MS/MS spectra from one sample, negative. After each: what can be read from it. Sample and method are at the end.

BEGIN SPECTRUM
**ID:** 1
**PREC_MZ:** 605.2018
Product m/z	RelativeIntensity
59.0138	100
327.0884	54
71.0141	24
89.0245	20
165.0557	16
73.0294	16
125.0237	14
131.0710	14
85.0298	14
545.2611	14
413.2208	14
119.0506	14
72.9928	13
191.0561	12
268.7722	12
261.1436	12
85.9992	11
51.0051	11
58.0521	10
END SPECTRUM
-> By mass alone: 89.0245 C3H5O3-, 85.0298 C4H5O2-, 73.0294 C3H5O2-, 72.9928 C2HO3-, 71.0141 C3H3O2-, 59.0138 C2H3O2-. Possible markers: 89.0245 (lactate). Energy setting: 27.5.

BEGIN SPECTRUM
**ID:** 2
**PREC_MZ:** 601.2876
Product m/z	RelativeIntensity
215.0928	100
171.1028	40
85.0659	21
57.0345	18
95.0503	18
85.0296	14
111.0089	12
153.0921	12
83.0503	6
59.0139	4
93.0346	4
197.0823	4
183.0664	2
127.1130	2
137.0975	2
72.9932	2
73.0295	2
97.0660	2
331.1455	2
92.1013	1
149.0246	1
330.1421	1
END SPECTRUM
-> Tentative formulas, best first: C29H45O13- (96% of fragment height); C30H41N4O9- (98% of fragment height). Assuming C29H45O13-: fragment formulas: 215.0928 C10H15O5-, 171.1028 C9H15O3-, 153.0921 C9H13O2-, 111.0089 C5H3O3-, 95.0503 C6H7O-, 85.0659 C5H9O-, 85.0296 C4H5O2-, 83.0503 C5H7O-, 59.0139 C2H3O2-, 57.0345 C3H5O-. Energy setting: 27.5.

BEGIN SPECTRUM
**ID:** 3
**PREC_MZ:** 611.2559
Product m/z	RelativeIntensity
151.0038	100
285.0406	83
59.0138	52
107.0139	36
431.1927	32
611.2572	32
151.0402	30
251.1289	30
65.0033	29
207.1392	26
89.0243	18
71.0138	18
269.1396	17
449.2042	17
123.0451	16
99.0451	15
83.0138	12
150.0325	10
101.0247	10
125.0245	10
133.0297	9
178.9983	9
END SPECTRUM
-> Precursor loses C6H10O5 to 449.2042, C6H12O6 to 431.1927. Tentative formulas, best first: C26H43O16- (100% of fragment height); C37H40O6P- (100% of fragment height). Assuming C26H43O16-: peaks explained: 449.2042 C20H33O11-, 431.1927 C20H31O10-, 285.0406 C15H9O6-, 269.1396 C14H21O5-, 251.1289 C14H19O4-, 207.1392 C13H19O2-, 151.0402 C8H7O3-, 133.0297 C8H5O2-, 125.0245 C6H5O3-, 123.0451 C7H7O2-, 101.0247 C4H5O3-, 99.0451 C5H7O2-, 89.0243 C3H5O3-, 83.0138 C4H3O2-, 71.0138 C3H3O2-, 65.0033 C4HO-, 59.0138 C2H3O2-. Energy setting: 27.5.

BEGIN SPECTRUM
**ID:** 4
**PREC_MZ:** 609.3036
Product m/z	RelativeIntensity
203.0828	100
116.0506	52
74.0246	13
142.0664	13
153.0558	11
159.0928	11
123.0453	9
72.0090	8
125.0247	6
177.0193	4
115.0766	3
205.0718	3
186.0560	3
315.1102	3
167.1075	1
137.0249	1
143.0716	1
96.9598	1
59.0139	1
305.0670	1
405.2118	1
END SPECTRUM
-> By mass alone: 159.0928 C10H11N2-, 153.0558 C8H9O3-, 142.0664 C10H8N-, 125.0247 C6H5O3-, 123.0453 C7H7O2-, 116.0506 C8H6N-, 74.0246 C2H4NO2-, 72.0090 C2H2NO2-. Tentative formulas, best first: C30H45N2O11- (93% of fragment height). Energy setting: 27.5.

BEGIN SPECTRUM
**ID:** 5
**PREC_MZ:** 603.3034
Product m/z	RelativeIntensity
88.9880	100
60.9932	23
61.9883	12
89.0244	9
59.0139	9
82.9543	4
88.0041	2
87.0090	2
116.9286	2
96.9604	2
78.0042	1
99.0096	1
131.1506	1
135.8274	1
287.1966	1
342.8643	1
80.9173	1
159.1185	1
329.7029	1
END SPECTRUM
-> By mass alone: 89.0244 C3H5O3-, 59.0139 C2H3O2-. Tentative formulas, best first: C30H43N4O9- (68% of fragment height). Energy setting: 27.5.

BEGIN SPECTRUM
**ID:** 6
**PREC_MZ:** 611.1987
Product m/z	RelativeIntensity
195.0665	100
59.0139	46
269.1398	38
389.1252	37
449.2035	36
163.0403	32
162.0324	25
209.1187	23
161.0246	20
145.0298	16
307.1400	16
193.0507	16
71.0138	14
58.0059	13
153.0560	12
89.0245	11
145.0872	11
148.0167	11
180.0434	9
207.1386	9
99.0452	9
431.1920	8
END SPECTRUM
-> Likely COc1cc(C2OCC3(O)C(c4ccc(OC5OC(CO)C(O)C(O)C5O)c(OC)c4)OCC23O)ccc1O or a close isomer (C26H32O13, [M+CH3COO]-). (p = 0.80). Energy setting: 27.5.
Ranked candidates for C26H32O13 [M+CH3COO]-: COc1cc(C2OCC3(O)C(c4ccc(OC5OC(CO)C(O)C(O)C5O)c(OC)c4)OCC23O)ccc1O 0.34 | not listed 0.66
Peak assignments: 59.0139 = C2H3O2- | 71.0138 = C3H3O2- | 89.0245 = C3H5O3- | 99.0452 = C5H7O2- | 145.0298 = C9H5O2- | 145.0872 = C7H13O3- | 153.0560 = C8H9O3- | 161.0246 = C9H5O3- | 162.0324 = C9H6O3-• | 163.0403 = C9H7O3- | 193.0507 = C10H9O4- | 195.0665 = C10H11O4- | 207.1386 = C13H19O2- | 209.1187 = C12H17O3- | 269.1398 = C14H21O5- | 307.1400 = C13H23O8- | 389.1252 = C20H21O8- | 431.1920 = C20H31O10- (loss of C8H4O5)

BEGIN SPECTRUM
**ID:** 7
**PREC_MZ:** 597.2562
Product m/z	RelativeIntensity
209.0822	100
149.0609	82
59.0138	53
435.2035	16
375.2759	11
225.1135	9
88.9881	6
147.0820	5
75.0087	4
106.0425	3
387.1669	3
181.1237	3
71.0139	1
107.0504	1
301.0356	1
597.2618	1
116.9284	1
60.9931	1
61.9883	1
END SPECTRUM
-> Precursor loses C6H10O5 to 435.2035. Tentative formulas, best first: C29H41O13- (96% of fragment height). The first would be C29H42O13 as [M-H]-. Assuming C29H41O13-: fragment formulas: 435.2035 C23H31O8-, 225.1135 C12H17O4-, 209.0822 C11H13O4-, 149.0609 C9H9O2-, 147.0820 C10H11O-, 88.9881 C2HO4-, 75.0087 C2H3O3-, 59.0138 C2H3O2-. Energy setting: 27.5.

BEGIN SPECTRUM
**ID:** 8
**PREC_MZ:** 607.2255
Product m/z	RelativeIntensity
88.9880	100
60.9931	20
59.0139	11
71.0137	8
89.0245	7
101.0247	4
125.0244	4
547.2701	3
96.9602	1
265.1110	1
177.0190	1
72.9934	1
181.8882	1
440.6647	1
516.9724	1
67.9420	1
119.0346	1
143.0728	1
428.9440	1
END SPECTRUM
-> Tentative formulas, best first: C26H39O16- (72% of fragment height). Assuming C26H39O16-: fragment formulas: 125.0244 C6H5O3-, 101.0247 C4H5O3-, 89.0245 C3H5O3-, 88.9880 C2HO4-, 71.0137 C3H3O2-, 60.9931 CHO3-, 59.0139 C2H3O2-. Energy setting: 27.5.

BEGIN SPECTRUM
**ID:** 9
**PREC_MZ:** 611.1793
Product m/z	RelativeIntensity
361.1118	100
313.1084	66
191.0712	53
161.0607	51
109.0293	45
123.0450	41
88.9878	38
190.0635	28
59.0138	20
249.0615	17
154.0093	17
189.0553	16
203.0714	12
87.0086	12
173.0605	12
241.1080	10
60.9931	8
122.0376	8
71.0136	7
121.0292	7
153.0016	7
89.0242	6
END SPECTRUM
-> By mass alone: 123.0450 C7H7O2-, 121.0292 C7H5O2-, 109.0293 C6H5O2-, 89.0242 C3H5O3-, 87.0086 C3H3O3-, 71.0136 C3H3O2-, 59.0138 C2H3O2-. Tentative formulas, best first: C28H35O13S- (96% of fragment height). Energy setting: 27.5.

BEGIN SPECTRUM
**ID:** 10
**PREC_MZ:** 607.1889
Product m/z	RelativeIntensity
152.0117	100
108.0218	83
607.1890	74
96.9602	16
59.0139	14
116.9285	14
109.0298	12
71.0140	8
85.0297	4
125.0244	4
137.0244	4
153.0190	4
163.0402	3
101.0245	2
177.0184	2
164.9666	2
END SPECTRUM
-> By mass alone: 109.0298 C6H5O2-, 71.0140 C3H3O2-, 59.0139 C2H3O2-. Energy setting: 27.5.

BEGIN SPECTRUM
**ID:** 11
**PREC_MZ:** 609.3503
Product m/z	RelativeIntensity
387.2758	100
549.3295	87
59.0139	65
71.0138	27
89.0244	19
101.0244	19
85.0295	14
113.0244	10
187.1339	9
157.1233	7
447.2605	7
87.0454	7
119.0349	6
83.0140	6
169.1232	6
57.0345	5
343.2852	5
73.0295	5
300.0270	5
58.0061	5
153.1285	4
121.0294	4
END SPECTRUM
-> Precursor loses C2H4O2 to 549.3295. Tentative formulas, best first: C29H53O13- (100% of fragment height); C30H49N4O9- (100% of fragment height). Assuming C29H53O13-: fragment formulas: 549.3295 C27H49O11-, 447.2605 C22H39O9-, 387.2758 C21H39O6-, 343.2852 C20H39O4-, 187.1339 C10H19O3-, 169.1232 C10H17O2-, 157.1233 C9H17O2-, 153.1285 C10H17O-, 121.0294 C7H5O2-, 119.0349 C4H7O4-, 113.0244 C5H5O3-, 101.0244 C4H5O3-, 89.0244 C3H5O3-, 87.0454 C4H7O2-, 85.0295 C4H5O2-, 83.0140 C4H3O2-, 73.0295 C3H5O2-, 71.0138 C3H3O2-, 59.0139 C2H3O2-, 57.0345 C3H5O-. Energy setting: 27.5.

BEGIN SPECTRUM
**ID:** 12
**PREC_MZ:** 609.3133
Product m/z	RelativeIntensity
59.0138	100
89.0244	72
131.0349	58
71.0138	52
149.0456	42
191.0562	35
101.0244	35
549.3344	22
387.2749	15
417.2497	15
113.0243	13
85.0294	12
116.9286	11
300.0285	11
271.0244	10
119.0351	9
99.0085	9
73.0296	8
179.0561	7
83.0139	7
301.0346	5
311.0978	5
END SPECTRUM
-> Ion formula probably C28H49O14-. (p = 0.76). Energy setting: 27.5.
Peak assignments: 59.0138 = C2H3O2- | 71.0138 = C3H3O2- | 73.0296 = C3H5O2- | 83.0139 = C4H3O2- | 85.0294 = C4H5O2- | 89.0244 = C3H5O3- | 99.0085 = C4H3O3- | 101.0244 = C4H5O3- | 113.0243 = C5H5O3- | 119.0351 = C4H7O4- | 131.0349 = C5H7O4- | 149.0456 = C5H9O5- | 179.0561 = C6H11O6- | 191.0562 = C7H11O6- | 300.0285 = C15H8O7-• | 311.0978 = C11H19O10- | 387.2749 = C21H39O6- | 417.2497 = C21H37O8- (loss of C7H12O6)

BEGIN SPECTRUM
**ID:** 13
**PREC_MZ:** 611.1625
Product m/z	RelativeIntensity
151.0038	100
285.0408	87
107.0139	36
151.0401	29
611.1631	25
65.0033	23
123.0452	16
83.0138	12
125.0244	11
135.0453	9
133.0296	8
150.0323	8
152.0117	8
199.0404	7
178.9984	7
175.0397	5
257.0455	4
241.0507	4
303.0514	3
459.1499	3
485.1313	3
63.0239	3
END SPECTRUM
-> [M-H]- of C27H32O16; a weak lead is CC1OC(OC2C(=O)c3c(O)cc(O)cc3OC2c2ccc(O)c(O)c2)C(O)C(OC2OC(CO)C(O)C(O)C2O)C1O or something close to it. Class: Flavonoids. (p = 0.52). Energy setting: 27.5.
Peak assignments: 65.0033 = C4HO- | 83.0138 = C4H3O2- | 123.0452 = C7H7O2- | 125.0244 = C6H5O3- | 133.0296 = C8H5O2- | 135.0453 = C8H7O2- | 151.0401 = C8H7O3- | 175.0397 = C10H7O3- | 199.0404 = C12H7O3- | 241.0507 = C14H9O4- | 257.0455 = C14H9O5- | 285.0408 = C15H9O6- | 611.1631 = C27H31O16- (precursor)

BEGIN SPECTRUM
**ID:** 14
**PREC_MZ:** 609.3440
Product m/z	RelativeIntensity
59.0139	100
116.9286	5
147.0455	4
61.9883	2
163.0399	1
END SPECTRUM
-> Tentative formulas, best first: C36H49O8- (78% of fragment height); C37H45N4O4- (87% of fragment height). The first would be C36H50O8 as [M-H]-. Assuming C36H49O8-: assigned ions: 147.0455 C9H7O2-, 59.0139 C2H3O2-. Energy setting: 27.5.

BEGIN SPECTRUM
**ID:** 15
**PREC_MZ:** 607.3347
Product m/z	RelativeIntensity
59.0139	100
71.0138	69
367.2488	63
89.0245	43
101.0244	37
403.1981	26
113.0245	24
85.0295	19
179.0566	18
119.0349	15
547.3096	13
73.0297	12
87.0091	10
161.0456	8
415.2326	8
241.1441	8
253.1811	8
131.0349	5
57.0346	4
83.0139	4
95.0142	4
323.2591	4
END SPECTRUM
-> Ion formula probably C29H51O13-. (p = 0.77). Energy setting: 27.5.
Peak assignments: 57.0346 = C3H5O- | 59.0139 = C2H3O2- | 71.0138 = C3H3O2- | 73.0297 = C3H5O2- | 83.0139 = C4H3O2- | 85.0295 = C4H5O2- | 87.0091 = C3H3O3- | 89.0245 = C3H5O3- | 95.0142 = C5H3O2- | 101.0244 = C4H5O3- | 113.0245 = C5H5O3- | 119.0349 = C4H7O4- | 131.0349 = C5H7O4- | 161.0456 = C6H9O5- | 179.0566 = C6H11O6- | 241.1441 = C13H21O4- | 253.1811 = C15H25O3- | 323.2591 = C20H35O3- | 367.2488 = C21H35O5- | 403.1981 = C19H31O9-

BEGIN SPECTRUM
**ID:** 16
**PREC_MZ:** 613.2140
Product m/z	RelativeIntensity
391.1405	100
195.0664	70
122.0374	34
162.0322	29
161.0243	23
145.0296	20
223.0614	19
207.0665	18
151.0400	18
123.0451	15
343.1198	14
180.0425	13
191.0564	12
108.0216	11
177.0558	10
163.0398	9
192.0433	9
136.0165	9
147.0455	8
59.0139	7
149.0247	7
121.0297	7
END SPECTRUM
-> [M+CH3COO]- of C26H34O13; a weak lead is COc1cc(CC2(O)COC(c3ccc(OC4OC(CO)C(O)C(O)C4O)c(OC)c3)C2(O)CO)ccc1O or something close to it. Class: Lignan glycosides. (p = 0.51). Energy setting: 27.5.
Ranked candidates for C26H34O13 [M+CH3COO]-: COc1cc(C2OCC(O)(Cc3ccc(OC4OC(CO)C(O)C(O)C4O)c(OC)c3)C2(O)CO)ccc1O 0.07 | COc1cc(CC2(O)COC(c3ccc(OC4OC(CO)C(O)C(O)C4O)c(OC)c3)C2(O)CO)ccc1O 0.04 | not listed 0.89
Peak assignments: 59.0139 = C2H3O2- | 108.0216 = C6H4O2-• | 121.0297 = C7H5O2- | 122.0374 = C7H6O2-• | 123.0451 = C7H7O2- | 145.0296 = C9H5O2- | 147.0455 = C9H7O2- | 149.0247 = C8H5O3- | 151.0400 = C8H7O3- | 161.0243 = C9H5O3- | 162.0322 = C9H6O3-• | 163.0398 = C9H7O3- | 177.0558 = C10H9O3- | 180.0425 = C9H8O4-• | 191.0564 = C7H11O6- | 195.0664 = C10H11O4- | 207.0665 = C11H11O4- | 223.0614 = C11H11O5- | 343.1198 = C19H19O6- | 391.1405 = C20H23O8-

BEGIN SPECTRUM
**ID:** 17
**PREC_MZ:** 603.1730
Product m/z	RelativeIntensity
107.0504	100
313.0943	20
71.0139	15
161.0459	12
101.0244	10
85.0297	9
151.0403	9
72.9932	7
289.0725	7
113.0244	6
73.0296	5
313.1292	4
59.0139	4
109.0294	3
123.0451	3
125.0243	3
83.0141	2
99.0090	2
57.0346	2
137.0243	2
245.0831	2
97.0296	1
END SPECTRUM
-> Tentative formulas, best first: C29H31O14- (100% of fragment height). The first would be C29H32O14 as [M-H]-. Assuming C29H31O14-: fragment formulas: 313.0943 C14H17O8-, 289.0725 C15H13O6-, 161.0459 C6H9O5-, 151.0403 C8H7O3-, 113.0244 C5H5O3-, 107.0504 C7H7O-, 101.0244 C4H5O3-, 85.0297 C4H5O2-, 73.0296 C3H5O2-, 72.9932 C2HO3-, 71.0139 C3H3O2-. Energy setting: 27.5.

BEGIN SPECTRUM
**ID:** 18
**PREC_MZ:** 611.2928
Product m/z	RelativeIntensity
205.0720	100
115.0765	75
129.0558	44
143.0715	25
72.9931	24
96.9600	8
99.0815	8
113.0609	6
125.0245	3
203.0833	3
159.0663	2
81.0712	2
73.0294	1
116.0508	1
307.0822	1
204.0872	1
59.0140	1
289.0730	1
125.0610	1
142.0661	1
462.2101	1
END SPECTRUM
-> By mass alone: 143.0715 C7H11O3-, 129.0558 C6H9O3-, 115.0765 C6H11O2-, 113.0609 C6H9O2-, 99.0815 C6H11O-, 72.9931 C2HO3-. Energy setting: 27.5.

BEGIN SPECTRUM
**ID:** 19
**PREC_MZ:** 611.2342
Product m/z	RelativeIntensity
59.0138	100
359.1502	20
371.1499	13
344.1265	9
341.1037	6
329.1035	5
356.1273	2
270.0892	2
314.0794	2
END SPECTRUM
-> [M+CH3COO]- of C27H36O12; a weak lead is COc1cc(C2Oc3c(OC)cc(CCCOC4OC(CO)C(O)C(O)C4O)cc3C2CO)cc(OC)c1O or something close to it. (p = 0.50). Energy setting: 27.5.
Peak assignments: 59.0138 = C2H3O2- | 329.1035 = C18H17O6- | 341.1037 = C19H17O6- | 359.1502 = C20H23O6- | 371.1499 = C21H23O6-

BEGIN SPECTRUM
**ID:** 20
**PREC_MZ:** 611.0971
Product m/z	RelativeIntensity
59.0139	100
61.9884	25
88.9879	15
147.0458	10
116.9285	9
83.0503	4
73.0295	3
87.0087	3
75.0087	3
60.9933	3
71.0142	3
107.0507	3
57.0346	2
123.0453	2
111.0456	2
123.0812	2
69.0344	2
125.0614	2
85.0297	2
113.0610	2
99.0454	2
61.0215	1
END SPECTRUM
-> By mass alone: 59.0139 C2H3O2-. Tentative formulas, best first: C28H23N2O12S- (94% of fragment height). Energy setting: 27.5.

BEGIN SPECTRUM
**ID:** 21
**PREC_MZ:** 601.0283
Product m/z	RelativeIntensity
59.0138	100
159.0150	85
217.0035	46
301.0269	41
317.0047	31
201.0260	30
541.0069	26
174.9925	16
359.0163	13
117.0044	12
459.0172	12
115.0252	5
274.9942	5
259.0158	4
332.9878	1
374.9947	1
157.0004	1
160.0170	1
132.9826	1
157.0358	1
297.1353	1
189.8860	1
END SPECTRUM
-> Precursor loses C2H4O2 to 541.0069. By mass alone: 59.0138 C2H3O2-. Energy setting: 27.5.

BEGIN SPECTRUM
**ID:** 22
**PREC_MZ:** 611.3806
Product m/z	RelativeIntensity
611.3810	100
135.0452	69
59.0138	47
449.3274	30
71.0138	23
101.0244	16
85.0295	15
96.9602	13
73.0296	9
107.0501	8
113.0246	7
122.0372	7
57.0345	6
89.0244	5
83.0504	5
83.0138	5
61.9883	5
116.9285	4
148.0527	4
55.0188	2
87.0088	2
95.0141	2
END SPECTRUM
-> Ion formula probably C33H55O10-. (p = 0.67). Energy setting: 27.5.
Peak assignments: 57.0345 = C3H5O- | 59.0138 = C2H3O2- | 71.0138 = C3H3O2- | 73.0296 = C3H5O2- | 83.0138 = C4H3O2- | 83.0504 = C5H7O- | 85.0295 = C4H5O2- | 89.0244 = C3H5O3- | 101.0244 = C4H5O3- | 107.0501 = C7H7O- | 113.0246 = C5H5O3- | 135.0452 = C8H7O2- | 449.3274 = C27H45O5- (loss of C6H10O5) | 611.3810 = C33H55O10- (precursor)

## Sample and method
Organism listed for the study: Illicium henryi
Instrument: Q Exactive
Dataset: Reference metabolome of Illicium henryi, several tissues, redundant spectra removed
